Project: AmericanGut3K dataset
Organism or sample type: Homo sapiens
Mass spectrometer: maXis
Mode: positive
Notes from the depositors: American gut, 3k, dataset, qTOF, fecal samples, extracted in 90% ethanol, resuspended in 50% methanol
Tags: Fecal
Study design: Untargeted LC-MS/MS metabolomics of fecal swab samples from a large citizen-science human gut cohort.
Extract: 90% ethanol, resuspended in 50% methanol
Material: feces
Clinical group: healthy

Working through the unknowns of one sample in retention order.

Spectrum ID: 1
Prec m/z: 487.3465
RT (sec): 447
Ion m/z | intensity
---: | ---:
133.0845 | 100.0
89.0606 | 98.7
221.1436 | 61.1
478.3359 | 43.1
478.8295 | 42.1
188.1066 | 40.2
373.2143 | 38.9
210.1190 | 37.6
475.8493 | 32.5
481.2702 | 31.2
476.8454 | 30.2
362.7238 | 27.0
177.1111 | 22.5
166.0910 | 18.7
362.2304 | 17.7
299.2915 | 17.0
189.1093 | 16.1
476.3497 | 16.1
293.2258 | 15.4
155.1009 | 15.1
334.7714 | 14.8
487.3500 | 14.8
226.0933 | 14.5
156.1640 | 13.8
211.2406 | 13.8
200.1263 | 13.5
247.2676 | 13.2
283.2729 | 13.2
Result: Small ions: 89.0606 C4H9O2+.

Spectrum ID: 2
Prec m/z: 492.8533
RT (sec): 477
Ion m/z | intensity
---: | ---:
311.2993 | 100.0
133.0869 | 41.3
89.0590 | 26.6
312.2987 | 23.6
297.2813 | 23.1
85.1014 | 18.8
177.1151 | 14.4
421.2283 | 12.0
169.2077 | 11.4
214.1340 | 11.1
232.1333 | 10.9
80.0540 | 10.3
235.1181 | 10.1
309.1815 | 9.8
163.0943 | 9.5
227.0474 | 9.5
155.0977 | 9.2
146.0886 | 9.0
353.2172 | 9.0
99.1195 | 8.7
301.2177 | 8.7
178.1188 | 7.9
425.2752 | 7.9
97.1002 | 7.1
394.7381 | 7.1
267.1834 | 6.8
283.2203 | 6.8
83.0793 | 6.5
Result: Small ions: 97.1002 C7H13+, 89.0590 C4H9O2+, 85.1014 C6H13+.

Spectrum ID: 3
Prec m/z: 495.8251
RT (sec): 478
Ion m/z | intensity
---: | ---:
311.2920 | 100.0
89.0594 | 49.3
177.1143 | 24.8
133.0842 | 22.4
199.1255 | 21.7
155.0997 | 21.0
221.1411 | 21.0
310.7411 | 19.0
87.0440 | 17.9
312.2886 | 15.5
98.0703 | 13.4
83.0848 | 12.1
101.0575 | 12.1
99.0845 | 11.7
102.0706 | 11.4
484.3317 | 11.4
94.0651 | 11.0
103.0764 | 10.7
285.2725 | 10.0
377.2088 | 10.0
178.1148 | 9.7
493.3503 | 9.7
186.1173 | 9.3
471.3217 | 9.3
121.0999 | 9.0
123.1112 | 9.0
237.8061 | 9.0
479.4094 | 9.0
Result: Small ions: 98.0703 C4H8N3+, 94.0651 C6H8N+, 89.0594 C4H9O2+, 87.0440 C4H7O2+, 83.0848 C6H11+.

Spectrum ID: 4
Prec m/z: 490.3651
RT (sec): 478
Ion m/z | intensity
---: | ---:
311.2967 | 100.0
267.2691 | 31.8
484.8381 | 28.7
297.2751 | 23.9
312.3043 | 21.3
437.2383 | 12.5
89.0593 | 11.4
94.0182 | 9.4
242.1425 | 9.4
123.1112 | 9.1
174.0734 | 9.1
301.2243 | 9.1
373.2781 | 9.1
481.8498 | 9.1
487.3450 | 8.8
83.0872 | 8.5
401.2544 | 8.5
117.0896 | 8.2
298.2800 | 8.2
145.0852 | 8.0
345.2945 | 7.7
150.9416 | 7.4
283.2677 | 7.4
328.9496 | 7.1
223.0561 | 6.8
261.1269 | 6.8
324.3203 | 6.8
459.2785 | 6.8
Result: Small ions: 89.0593 C4H9O2+.

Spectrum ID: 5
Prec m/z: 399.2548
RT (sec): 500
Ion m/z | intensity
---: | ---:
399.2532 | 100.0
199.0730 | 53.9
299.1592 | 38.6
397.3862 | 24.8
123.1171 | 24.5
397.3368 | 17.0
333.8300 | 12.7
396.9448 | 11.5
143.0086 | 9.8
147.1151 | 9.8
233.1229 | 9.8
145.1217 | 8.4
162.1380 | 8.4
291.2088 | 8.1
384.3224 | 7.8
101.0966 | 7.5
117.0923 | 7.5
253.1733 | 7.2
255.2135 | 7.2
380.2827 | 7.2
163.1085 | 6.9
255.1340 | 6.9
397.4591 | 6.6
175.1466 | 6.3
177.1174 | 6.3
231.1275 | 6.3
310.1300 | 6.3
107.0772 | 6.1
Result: Small ions: 123.1171 C9H15+, 101.0966 C6H13O+.

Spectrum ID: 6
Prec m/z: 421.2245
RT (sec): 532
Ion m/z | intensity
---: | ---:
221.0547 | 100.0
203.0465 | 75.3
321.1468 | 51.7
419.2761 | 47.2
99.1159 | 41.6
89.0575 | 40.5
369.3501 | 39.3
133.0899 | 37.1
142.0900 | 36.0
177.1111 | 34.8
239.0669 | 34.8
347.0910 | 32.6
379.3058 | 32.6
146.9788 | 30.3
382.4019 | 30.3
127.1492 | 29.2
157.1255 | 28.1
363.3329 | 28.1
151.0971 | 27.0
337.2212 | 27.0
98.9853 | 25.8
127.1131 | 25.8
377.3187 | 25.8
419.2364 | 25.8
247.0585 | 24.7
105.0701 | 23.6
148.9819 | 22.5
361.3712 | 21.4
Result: Small ions: 105.0701 C8H9+, 99.1159 C7H15+.

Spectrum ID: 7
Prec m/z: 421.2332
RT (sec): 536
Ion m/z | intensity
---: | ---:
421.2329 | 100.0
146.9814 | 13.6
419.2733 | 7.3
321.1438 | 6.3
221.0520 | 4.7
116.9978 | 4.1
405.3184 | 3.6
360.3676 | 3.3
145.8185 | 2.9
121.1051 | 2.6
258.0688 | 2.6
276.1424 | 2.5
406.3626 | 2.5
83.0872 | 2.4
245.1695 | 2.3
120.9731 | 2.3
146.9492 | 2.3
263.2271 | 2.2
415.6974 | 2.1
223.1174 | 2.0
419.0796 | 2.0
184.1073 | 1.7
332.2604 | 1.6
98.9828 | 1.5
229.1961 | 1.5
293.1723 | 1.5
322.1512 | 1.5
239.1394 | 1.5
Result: Tentatively Tri(butoxyethyl)phosphate, CCCCOCCOP(=O)(OCCOCCCC)OCCOCCCC (C18H39O7P, [M+Na]+).

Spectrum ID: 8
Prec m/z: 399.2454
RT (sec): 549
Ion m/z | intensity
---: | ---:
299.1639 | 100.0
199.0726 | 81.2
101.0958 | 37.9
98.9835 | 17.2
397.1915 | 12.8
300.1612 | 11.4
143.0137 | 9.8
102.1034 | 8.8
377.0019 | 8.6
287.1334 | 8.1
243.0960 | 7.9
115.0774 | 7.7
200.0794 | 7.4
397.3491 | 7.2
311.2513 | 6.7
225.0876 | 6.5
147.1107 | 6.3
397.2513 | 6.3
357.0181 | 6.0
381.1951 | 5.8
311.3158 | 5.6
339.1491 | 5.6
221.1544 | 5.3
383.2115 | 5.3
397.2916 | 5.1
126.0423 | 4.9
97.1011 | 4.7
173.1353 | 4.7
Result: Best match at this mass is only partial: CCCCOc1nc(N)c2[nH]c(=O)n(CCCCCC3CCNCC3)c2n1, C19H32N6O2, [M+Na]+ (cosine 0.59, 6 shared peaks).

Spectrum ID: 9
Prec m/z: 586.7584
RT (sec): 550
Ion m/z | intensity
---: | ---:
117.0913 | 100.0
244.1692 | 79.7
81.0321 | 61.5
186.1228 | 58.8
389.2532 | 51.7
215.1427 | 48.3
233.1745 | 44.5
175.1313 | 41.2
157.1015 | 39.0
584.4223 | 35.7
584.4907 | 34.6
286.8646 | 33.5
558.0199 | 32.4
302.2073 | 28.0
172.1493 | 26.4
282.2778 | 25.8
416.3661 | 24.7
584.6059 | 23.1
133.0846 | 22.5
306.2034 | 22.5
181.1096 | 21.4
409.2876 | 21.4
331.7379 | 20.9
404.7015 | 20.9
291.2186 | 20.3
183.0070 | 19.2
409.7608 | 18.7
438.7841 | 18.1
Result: Small ions: 157.1015 C12H13+, 117.0913 C6H13O2+.

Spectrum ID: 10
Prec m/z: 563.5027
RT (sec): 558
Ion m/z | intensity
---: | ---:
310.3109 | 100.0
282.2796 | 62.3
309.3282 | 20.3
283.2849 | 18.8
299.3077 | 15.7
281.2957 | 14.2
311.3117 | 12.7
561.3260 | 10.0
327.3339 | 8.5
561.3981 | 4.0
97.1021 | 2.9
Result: Best ion formula, uncertain: C36H67O4+. Another ion of the same compound would help confirm this. Some main peaks are unassigned, so the spectrum may be mixed.

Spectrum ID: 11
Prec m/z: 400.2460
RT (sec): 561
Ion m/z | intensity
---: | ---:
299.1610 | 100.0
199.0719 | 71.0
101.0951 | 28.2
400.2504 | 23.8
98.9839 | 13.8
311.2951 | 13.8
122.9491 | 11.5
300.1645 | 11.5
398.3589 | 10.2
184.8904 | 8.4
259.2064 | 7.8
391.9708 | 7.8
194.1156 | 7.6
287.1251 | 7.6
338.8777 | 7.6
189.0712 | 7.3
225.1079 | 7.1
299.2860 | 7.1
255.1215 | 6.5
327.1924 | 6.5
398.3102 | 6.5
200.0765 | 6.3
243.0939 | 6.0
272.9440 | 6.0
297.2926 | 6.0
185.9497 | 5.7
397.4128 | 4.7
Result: Ranked ion formulas (unconfirmed): C17H39NO7P+ 0.30.

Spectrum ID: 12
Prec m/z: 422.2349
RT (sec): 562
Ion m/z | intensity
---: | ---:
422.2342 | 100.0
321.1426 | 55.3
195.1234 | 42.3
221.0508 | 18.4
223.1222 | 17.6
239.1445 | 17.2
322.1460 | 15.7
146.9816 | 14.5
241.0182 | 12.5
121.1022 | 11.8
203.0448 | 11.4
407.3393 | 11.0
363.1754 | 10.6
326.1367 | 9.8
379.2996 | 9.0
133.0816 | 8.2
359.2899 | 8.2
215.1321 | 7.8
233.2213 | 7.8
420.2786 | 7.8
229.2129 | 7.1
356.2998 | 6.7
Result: Best ion formula, uncertain: C18H39NaO7P+. The selected precursor is its M+1 isotope peak.

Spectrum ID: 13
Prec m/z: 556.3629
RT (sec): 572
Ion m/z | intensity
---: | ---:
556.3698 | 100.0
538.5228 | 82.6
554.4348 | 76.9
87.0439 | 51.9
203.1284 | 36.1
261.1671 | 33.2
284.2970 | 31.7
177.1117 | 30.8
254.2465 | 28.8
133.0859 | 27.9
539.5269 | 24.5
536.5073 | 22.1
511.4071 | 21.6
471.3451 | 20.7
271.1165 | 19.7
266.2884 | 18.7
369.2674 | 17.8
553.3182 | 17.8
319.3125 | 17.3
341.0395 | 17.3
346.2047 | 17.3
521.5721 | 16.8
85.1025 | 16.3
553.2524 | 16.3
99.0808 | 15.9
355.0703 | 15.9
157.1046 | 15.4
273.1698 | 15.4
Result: Small ions: 99.0808 C6H11O+, 87.0439 C4H7O2+.

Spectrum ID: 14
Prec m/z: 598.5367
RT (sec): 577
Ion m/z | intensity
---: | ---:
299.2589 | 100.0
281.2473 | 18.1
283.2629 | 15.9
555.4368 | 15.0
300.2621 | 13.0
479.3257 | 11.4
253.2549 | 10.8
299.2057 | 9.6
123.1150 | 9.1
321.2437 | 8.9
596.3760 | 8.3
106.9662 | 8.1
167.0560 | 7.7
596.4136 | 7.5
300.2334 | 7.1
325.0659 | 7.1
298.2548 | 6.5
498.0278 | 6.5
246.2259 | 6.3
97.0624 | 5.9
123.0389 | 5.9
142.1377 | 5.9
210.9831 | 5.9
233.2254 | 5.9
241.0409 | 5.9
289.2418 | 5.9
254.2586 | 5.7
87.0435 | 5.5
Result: Likely formula C36H68O5 ([M+NH4]+, ion C36H72NO5+). This scan alone may not settle the call. (p = 0.86).
Peaks:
300.2334 = C20H30NO+
299.2589 = C18H35O3+
283.2629 = C18H35O2+
281.2473 = C18H33O2+
233.2254 = C17H29+
87.0435 = C4H7O2+

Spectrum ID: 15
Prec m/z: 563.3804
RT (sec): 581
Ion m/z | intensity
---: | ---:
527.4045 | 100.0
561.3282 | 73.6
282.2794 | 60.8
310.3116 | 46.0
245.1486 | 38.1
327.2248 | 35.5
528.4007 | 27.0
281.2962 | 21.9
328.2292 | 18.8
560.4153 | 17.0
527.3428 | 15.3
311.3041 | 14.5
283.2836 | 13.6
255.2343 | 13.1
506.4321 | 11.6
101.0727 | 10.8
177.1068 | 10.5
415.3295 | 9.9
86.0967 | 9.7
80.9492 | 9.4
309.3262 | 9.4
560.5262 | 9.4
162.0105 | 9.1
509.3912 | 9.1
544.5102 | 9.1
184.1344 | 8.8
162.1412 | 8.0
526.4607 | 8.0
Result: Precursor loses HCl to 527.4045. Small ions: 86.0967 C5H12N+.

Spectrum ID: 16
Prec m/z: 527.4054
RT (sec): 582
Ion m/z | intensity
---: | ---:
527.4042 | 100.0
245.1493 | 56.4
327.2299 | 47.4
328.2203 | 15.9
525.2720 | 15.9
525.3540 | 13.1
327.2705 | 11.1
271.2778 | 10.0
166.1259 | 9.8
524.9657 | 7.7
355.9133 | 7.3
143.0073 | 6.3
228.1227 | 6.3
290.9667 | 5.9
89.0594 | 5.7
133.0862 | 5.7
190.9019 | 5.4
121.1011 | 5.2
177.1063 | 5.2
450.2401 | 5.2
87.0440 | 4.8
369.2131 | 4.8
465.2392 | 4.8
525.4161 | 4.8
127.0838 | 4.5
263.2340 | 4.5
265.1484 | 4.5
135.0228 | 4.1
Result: Small ions: 121.1011 C9H13+, 89.0594 C4H9O2+, 87.0440 C4H7O2+.

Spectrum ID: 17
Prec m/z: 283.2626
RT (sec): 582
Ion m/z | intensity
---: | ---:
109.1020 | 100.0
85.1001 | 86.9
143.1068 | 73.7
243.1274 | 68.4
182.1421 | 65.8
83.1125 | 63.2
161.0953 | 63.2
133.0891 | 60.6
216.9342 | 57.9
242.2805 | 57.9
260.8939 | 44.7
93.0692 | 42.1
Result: Likely formula C18H34O2 ([M+H]+, ion C18H35O2+).

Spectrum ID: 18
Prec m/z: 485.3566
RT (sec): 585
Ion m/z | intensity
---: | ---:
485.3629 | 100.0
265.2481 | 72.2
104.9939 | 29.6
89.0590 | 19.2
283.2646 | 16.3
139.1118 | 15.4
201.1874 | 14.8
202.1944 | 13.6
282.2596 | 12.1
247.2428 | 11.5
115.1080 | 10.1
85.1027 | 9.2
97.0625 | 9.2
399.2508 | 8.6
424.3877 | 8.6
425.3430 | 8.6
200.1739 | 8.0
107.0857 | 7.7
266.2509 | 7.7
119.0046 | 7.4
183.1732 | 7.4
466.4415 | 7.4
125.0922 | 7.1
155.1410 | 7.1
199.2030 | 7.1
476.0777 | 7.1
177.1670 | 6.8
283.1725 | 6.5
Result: Small ions: 139.1118 C9H15O+, 107.0857 C8H11+, 89.0590 C4H9O2+.

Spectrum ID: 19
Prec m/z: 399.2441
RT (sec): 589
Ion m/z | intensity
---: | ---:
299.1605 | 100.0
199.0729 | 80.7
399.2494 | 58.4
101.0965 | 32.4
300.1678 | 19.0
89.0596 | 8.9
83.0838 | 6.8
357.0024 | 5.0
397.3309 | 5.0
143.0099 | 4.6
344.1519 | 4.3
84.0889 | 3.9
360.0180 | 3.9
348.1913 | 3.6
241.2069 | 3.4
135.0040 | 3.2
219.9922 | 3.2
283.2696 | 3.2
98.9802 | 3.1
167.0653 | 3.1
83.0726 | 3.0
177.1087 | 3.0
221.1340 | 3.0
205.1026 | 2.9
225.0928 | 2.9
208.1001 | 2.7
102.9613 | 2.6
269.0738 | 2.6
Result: Small ions: 101.0965 C6H13O+, 89.0596 C4H9O2+.
